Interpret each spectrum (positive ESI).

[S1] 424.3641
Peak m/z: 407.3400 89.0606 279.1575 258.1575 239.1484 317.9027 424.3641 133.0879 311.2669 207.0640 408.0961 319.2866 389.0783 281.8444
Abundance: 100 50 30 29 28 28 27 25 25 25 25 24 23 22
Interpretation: Tentative composition C22H50NO6+. Much of the strong signal is not assigned to this ion. It comes off at 7.1 min.

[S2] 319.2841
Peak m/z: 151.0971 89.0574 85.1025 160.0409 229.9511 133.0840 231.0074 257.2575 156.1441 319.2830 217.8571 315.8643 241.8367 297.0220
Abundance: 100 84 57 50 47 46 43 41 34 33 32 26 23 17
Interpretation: Likely formula C18H38O4 ([M+H]+, ion C18H39O4+). Much of the strong signal is not assigned to this ion. It comes off at 7.1 min.

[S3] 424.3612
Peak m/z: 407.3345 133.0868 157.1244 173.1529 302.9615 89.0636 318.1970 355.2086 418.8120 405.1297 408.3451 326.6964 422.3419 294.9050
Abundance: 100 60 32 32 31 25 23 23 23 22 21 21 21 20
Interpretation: Tentative composition C22H50NO6+. The call may need more than this one scan. Much of the strong signal is not assigned to this ion. It comes off at 7.1 min.

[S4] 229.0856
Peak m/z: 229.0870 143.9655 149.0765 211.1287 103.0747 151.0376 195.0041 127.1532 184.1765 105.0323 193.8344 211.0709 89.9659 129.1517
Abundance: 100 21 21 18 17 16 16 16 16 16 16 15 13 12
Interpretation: Tentative composition C14H13O3+. A better scan would help confirm this. Much of the strong signal is not assigned to this ion. It comes off at 7.1 min.

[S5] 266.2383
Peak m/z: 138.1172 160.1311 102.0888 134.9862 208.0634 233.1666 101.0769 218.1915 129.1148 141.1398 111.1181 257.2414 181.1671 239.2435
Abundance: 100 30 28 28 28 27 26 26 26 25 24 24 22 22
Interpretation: Not annotated. It comes off at 7.1 min.

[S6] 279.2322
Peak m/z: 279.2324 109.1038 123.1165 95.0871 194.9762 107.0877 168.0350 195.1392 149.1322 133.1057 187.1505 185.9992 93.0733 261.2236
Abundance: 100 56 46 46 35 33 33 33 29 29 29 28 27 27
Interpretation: Ion formula C18H31O2+; adduct and structure open. Much of the strong signal is not assigned to this ion. It comes off at 7.2 min.

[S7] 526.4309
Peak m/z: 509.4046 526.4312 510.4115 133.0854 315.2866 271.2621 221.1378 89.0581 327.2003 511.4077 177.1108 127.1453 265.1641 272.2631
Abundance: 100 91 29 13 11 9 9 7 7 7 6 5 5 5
annotation: [C27H57O8+ loss of NH3] [precursor] - - - [C17H35O2+] - - [C14H31O8+] - - - [C12H25O6+] -
Interpretation: Likely formula C27H56O8 ([M+NH4]+, ion C27H60NO8+). Likely class: Organooxygen compounds. It comes off at 7.3 min.
Ranked candidates for C27H56O8 [M+NH4]+: CCCCCCCCCCCCCOCCOCCOCCOCCOCCOCCOCCO: 0.22; CC(C)CCCCCCCCCCOCCOCCOCCOCCOCCOCCOCCO: 0.16; none of these: 0.62

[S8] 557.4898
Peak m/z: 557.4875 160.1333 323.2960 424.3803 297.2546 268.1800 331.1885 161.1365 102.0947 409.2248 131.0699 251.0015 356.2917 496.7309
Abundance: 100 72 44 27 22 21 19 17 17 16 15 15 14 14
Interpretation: Candidate ion formulas, none certain: C32H65N2O5+ (43% of fragment height). It comes off at 7.3 min.

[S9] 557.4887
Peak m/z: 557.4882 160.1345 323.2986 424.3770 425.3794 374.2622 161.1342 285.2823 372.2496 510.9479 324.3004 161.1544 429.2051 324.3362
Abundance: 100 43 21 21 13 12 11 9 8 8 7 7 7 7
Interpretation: Tentative composition C32H65N2O5+. It comes off at 7.3 min.

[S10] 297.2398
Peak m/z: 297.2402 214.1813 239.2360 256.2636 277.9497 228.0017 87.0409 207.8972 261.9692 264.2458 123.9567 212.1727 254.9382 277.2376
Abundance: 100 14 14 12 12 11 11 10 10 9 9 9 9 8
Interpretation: Tentative composition C18H33O3+. This ion alone may not settle the call. It comes off at 7.3 min.

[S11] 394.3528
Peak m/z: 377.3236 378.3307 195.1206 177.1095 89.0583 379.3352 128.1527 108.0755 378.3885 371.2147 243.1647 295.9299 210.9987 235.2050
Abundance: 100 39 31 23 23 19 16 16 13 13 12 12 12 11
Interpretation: Tentative composition C21H48NO5+. The call may need more than this one scan. Much of the strong signal is not assigned to this ion. It comes off at 7.3 min.

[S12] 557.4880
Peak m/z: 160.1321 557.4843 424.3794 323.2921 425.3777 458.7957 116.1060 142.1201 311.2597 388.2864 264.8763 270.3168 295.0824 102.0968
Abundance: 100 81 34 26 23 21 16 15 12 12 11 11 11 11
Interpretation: Candidate ion formulas, none certain: C32H65N2O5+ (61% of fragment height). It comes off at 7.3 min.

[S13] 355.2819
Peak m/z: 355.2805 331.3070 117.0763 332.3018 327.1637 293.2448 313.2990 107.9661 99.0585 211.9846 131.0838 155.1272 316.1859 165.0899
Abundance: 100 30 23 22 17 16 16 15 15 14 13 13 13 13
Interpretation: Tentative composition C21H39O4+. A better scan would help confirm this. Much of the strong signal is not assigned to this ion. It comes off at 7.3 min.

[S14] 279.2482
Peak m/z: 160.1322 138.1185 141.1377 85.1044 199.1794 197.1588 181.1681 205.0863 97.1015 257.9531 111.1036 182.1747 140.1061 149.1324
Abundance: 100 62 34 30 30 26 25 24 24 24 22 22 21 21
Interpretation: No annotation. It comes off at 7.4 min.

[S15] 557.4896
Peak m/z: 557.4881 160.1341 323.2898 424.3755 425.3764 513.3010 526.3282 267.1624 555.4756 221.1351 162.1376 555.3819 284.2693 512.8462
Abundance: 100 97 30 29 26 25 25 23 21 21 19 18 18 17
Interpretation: Tentative composition C32H65N2O5+. It comes off at 7.4 min.

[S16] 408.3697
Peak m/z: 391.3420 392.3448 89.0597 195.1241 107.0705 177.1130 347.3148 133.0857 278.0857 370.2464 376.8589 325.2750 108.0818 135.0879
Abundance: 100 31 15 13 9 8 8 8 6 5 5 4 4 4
annotation: [C22H47O5+ loss of NH3] - - [C8H19O5+] [C4H11O3+] - [C20H43O4+ loss of C2H7NO] - - - - - - -
Interpretation: [M+NH4]+ of C22H46O5; a weak lead is 2-[2-[2-(2-tetradecoxyethoxy)ethoxy]ethoxy]ethanol, CCCCCCCCCCCCCCOCCOCCOCCOCCO or something close to it. Likely class: Organooxygen compounds. It comes off at 7.7 min.
Ranked candidates for C22H46O5 [M+NH4]+: 2-[2-[2-(2-tetradecoxyethoxy)ethoxy]ethoxy]ethanol, CCCCCCCCCCCCCCOCCOCCOCCOCCO: 0.59; none of these: 0.41

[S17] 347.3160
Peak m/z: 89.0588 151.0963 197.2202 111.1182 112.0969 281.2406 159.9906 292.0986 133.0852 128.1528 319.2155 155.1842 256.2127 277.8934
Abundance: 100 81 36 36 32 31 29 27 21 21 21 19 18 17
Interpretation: Tentative composition C20H43O4+. A better scan would help confirm this. It comes off at 7.7 min.

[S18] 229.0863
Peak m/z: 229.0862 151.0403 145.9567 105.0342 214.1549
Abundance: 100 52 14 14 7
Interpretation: Ion formula C14H13O3+; adduct and structure open. A better scan would help confirm this. It comes off at 7.8 min.

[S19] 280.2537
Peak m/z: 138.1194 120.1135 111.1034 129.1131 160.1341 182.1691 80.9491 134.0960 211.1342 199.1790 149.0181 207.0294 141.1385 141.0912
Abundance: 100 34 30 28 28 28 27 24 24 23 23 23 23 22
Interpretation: Not annotated. It comes off at 7.8 min.

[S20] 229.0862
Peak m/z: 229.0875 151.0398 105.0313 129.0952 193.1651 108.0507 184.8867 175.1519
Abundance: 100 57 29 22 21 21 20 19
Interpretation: [M+H]+ of C14H12O3; a weak lead is oxybenzone, COc1ccc(C(=O)c2ccccc2)c(O)c1 or something close to it. It comes off at 7.8 min.

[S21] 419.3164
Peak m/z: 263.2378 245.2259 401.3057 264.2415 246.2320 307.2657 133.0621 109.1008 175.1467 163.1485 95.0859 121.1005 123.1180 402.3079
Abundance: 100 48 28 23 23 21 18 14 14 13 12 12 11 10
annotation: [C18H31O+] [C18H29+] [C26H41O3+ loss of H2O] - - - - [C8H13+] [C13H19+] [C12H19+] [C7H11+] [C9H13+] [C9H15+] -
Interpretation: Likely formula C26H42O4 ([M+H]+, ion C26H43O4+). It comes off at 7.9 min.

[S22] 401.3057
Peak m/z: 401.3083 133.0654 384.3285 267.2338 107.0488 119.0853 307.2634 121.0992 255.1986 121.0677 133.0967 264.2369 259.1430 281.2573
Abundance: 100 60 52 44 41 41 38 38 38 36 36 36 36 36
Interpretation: Tentative composition C26H41O3+. Much of the strong signal is not assigned to this ion. It comes off at 7.9 min.

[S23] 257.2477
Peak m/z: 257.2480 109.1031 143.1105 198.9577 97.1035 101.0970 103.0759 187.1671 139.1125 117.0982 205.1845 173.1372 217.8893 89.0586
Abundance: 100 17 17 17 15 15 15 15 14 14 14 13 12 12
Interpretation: Tentative composition C16H33O2+. It comes off at 7.9 min.

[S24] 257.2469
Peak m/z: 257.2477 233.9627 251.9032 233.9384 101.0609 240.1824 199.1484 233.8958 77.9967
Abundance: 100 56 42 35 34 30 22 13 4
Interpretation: Tentative composition C16H33O2+. A better scan would help confirm this. Much of the strong signal is not assigned to this ion. It comes off at 8.0 min.

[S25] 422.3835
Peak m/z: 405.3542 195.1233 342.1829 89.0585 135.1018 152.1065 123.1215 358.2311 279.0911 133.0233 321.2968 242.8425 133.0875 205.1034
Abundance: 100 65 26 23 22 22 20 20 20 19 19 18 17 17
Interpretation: Tentative composition C23H52NO5+. It comes off at 8.0 min.

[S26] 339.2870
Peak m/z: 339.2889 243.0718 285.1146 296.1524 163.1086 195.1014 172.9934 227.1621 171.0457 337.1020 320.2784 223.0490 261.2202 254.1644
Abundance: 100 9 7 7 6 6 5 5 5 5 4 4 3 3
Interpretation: Tentative composition C21H39O3+. A better scan would help confirm this. It comes off at 8.0 min.

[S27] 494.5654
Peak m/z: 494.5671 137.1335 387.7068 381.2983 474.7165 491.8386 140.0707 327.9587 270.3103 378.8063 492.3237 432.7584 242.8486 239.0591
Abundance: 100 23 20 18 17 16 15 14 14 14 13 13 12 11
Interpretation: Tentative composition C34H72N+. Much of the strong signal is not assigned to this ion. It comes off at 8.1 min.

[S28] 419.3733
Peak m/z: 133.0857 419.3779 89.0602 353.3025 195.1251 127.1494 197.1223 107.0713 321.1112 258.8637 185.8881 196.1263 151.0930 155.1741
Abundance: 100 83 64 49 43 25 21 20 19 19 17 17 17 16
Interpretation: Fragments with one fitting formula: 127.1494 C9H19+, 89.0602 C4H9O2+. Possible markers: 89.0602 (polyethylene glycol unit). Candidate ion formulas, none certain: C24H51O5+ (43% of fragment height). It comes off at 8.4 min.

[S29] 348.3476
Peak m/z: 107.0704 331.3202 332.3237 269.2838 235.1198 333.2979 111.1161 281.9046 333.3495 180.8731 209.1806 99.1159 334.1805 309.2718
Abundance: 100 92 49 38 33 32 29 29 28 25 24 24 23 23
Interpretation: Ion formula C20H46NO3+; adduct and structure open. A better scan would help confirm this. Much of the strong signal is not assigned to this ion. It comes off at 8.4 min.

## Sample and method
Species named by the depositors: Homo sapiens
Acquired on: maXis
Sample: method: UPLC-Q-TOF maXis positive mode; material: personal beauty product
Project: Personal Beauty products used during T0 and T7-T9
Repository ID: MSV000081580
